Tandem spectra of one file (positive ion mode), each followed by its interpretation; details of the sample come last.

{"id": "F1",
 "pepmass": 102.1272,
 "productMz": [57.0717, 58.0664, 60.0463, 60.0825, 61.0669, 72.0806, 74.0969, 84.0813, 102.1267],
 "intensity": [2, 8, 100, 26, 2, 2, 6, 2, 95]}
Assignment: Best ion formula, uncertain: C6H16N+. Much of the strong signal is not assigned to this ion. Retention time: 9.6 min.

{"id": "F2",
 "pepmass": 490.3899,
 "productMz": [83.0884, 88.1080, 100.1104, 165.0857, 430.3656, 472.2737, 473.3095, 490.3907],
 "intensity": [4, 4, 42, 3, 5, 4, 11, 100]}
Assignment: C30H52NO4+; most likely C30H51NO4 as [M+H]+. No structure assigned. This scan alone may not settle the call. Estimated probability 0.72. Retention time: 9.7 min.
Peak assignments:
100.1104: C6H14N+
430.3656: C28H48NO2+
490.3907: precursor

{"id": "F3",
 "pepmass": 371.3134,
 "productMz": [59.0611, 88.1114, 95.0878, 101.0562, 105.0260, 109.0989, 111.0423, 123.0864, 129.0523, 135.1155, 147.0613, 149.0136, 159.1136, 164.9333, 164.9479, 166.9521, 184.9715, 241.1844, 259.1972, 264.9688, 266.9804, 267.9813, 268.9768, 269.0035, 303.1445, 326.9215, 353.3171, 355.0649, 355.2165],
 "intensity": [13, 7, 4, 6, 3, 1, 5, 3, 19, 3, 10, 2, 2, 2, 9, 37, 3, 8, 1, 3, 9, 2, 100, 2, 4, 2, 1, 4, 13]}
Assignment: Small ions: 88.1114 C5H14N+, 59.0611 C2H7N2+. Formula: undetermined. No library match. Retention time: 9.8 min.

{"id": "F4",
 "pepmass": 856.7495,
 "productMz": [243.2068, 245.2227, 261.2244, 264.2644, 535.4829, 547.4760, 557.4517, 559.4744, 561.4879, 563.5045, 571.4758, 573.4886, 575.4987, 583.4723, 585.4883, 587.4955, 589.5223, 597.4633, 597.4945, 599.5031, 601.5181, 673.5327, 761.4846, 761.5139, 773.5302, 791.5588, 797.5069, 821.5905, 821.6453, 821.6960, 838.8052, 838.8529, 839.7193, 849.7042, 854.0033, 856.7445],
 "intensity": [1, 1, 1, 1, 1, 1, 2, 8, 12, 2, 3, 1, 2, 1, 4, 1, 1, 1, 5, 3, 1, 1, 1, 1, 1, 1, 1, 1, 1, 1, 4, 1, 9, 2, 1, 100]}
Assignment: Best ion formula, uncertain: C54H98NO6+. Likely class: Glycerolipids. This scan alone may not settle the call. Estimated probability 0.88. Retention time: 10.0 min.
Peak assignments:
535.4829: C38H63O+
557.4517: C36H61O4+
559.4744: C36H63O4+
561.4879: C36H65O4+
563.5045: C36H67O4+
573.4886: C37H65O4+
575.4987: C37H67O4+
583.4723: C38H63O4+
585.4883: C38H65O4+
589.5223: C38H69O4+
599.5031: C39H67O4+
601.5181: C39H69O4+
673.5327: C42H73O6+
821.6960: C54H93O5+
856.7445: precursor

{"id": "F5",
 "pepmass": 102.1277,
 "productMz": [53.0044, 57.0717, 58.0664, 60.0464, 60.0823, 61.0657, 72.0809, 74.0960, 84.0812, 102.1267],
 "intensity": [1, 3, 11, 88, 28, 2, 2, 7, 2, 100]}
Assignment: C6H16N+; most likely C6H15N as [M+H]+. No structure assigned. Retention time: 10.0 min.

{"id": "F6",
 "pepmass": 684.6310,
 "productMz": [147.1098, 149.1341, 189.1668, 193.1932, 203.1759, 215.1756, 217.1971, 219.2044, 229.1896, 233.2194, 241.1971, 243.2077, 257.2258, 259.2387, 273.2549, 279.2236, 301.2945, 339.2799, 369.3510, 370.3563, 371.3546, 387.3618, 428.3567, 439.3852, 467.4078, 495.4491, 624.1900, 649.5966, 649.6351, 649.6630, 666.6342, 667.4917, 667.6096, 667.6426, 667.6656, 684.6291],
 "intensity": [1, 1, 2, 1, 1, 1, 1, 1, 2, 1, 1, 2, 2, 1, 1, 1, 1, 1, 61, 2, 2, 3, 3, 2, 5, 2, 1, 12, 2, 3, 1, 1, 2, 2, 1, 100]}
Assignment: C45H82NO3+; most likely C45H78O3 as [M+NH4]+. No structure assigned. Likely class: Steroids and steroid derivatives. Estimated probability 0.87. Retention time: 10.0 min.
Peak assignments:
369.3510: C27H45+
387.3618: C27H47O+
684.6291: precursor

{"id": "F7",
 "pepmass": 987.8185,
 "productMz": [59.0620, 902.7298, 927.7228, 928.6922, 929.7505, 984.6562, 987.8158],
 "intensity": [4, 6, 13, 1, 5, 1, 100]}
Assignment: A weak lead: PS O-50:2, C56H108NO9P, [M+NH4]+. This scan alone may not settle the call. Estimated probability 0.68. Retention time: 10.2 min.
Peak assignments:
902.7298: C55H101NO6P+
929.7505: C54H106O9P+
987.8158: precursor

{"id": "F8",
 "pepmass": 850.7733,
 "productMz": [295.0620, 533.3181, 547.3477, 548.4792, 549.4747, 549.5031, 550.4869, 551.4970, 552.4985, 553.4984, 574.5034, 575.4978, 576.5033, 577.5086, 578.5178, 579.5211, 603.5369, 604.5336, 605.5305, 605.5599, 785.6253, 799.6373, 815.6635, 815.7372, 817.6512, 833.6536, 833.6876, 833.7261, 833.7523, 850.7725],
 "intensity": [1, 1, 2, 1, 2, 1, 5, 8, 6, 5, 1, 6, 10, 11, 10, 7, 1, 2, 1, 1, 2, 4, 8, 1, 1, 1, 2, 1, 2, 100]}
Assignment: Best ion formula, uncertain: C53H102NO6+. What was isolated is the M+2 isotope of that ion. Retention time: 10.2 min.

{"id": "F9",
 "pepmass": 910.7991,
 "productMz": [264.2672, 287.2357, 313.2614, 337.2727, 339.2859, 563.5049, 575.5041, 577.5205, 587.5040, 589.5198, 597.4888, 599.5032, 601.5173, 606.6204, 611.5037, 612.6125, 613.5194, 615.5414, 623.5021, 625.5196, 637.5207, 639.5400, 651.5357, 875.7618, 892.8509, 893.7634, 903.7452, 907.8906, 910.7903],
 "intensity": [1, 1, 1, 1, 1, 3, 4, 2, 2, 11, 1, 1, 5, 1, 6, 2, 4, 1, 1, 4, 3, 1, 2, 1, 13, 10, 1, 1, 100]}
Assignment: Ion formula C58H104NO6+; adduct and structure open. Likely class: Glycerolipids. Estimated probability 0.99. Retention time: 10.3 min.
Peak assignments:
264.2672: C18H34N+
287.2357: C20H31O+
339.2859: C21H39O3+
563.5049: C36H67O4+
575.5041: C37H67O4+
577.5205: C37H69O4+
587.5040: C38H67O4+
589.5198: C38H69O4+
597.4888: C39H65O4+
601.5173: C39H69O4+
606.6204: C40H80NO2+
611.5037: C40H67O4+
613.5194: C40H69O4+
623.5021: C41H67O4+
625.5196: C41H69O4+
637.5207: C42H69O4+
651.5357: C43H71O4+
893.7634: C58H101O6+
910.7903: precursor

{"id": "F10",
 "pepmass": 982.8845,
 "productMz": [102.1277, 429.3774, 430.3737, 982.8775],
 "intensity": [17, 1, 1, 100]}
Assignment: Best ion formula, uncertain: C63H116NO6+. Likely class: Glycerolipids. Estimated probability 0.73. Retention time: 10.3 min.

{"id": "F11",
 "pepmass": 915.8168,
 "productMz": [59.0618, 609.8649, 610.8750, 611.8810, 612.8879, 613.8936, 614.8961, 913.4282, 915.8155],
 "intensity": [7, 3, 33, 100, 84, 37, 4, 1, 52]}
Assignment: Ion formula C57H107N2O6+; adduct and structure open. This ion alone may not settle the call. Much of the strong signal is not assigned to this ion. Retention time: 10.4 min.

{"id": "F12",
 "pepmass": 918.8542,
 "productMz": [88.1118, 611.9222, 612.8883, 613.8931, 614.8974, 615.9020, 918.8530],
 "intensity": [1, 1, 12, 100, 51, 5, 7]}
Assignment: Best ion formula, uncertain: C58H112NO6+. This scan alone may not settle the call. Much of the strong signal is not assigned to this ion. Retention time: 10.5 min.

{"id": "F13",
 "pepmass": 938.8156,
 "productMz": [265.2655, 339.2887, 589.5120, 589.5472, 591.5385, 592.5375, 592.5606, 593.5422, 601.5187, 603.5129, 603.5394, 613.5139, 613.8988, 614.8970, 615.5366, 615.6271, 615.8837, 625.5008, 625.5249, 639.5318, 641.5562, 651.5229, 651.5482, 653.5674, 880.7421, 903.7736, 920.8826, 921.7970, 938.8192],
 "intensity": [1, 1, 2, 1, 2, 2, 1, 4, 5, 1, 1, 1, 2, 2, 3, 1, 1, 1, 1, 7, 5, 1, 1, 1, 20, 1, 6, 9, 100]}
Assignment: Best ion formula, uncertain: C60H108NO6+. Likely class: Glycerolipids. Estimated probability 0.76. Retention time: 10.5 min.
Peak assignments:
589.5120: C38H69O4+
592.5375: C41H70NO+
592.5606: C38H74NO3+
601.5187: C39H69O4+
613.5139: C40H69O4+
615.5366: C40H71O4+
639.5318: C42H71O4+
651.5482: C40H75O6+
653.5674: C40H77O6+
880.7421: C56H98NO6+
938.8192: precursor

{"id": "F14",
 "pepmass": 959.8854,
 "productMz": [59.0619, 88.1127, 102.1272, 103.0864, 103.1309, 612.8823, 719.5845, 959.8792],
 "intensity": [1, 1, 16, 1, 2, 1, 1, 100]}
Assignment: Ion formula C61H116NO6+; adduct and structure open. What was isolated is the M+1 isotope of that ion. Estimated probability 0.93. Retention time: 10.5 min.

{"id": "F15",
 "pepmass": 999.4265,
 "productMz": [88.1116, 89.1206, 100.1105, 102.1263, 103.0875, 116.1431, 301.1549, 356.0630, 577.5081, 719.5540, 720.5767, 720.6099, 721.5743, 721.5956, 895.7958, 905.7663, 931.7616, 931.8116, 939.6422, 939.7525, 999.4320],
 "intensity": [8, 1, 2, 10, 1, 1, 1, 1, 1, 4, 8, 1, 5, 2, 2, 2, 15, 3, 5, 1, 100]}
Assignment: Small ions: 116.1431 C7H18N+, 102.1263 C6H16N+, 100.1105 C6H14N+, 88.1116 C5H14N+. Formula: undetermined. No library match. Retention time: 10.5 min.

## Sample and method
Source: Mus musculus
This injection: time: 24 weeks of age; strain: C57BL/6; material: plasma; treatment: high-fat diet plus streptozotocin, diet reversed to control
Project: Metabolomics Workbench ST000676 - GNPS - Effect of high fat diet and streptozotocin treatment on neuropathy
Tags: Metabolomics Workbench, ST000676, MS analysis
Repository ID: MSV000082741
